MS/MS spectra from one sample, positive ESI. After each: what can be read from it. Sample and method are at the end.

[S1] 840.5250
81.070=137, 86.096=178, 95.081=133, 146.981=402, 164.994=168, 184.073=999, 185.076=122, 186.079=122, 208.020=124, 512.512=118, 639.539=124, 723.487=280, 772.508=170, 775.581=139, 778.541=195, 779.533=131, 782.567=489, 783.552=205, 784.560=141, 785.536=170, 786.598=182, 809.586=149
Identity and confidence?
Small ions: 86.096 C5H12N+, 81.070 C6H9+. Retention time: 10.1 min.

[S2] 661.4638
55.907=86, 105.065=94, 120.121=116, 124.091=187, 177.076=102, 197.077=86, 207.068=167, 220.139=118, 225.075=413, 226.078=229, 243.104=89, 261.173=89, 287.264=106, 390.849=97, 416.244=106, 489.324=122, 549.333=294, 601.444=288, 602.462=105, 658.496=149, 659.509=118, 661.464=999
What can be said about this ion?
Mass differences fit C2H4O2 to 601.444. Small ions: 105.065 C3H9N2O2+. Retention time: 11.2 min.

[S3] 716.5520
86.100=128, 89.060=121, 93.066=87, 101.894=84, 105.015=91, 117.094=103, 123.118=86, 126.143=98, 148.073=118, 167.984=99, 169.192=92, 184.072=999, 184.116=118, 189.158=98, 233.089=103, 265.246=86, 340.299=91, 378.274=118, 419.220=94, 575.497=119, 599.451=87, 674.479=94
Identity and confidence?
Small ions: 123.118 C9H15+, 89.060 C4H9O2+. Retention time: 10.0 min.

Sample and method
Organism or sample type: Homo sapiens
Acquired on: maXis
Run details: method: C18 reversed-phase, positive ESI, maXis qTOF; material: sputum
Project: Cross Sectional CF Sputum Samples
MassIVE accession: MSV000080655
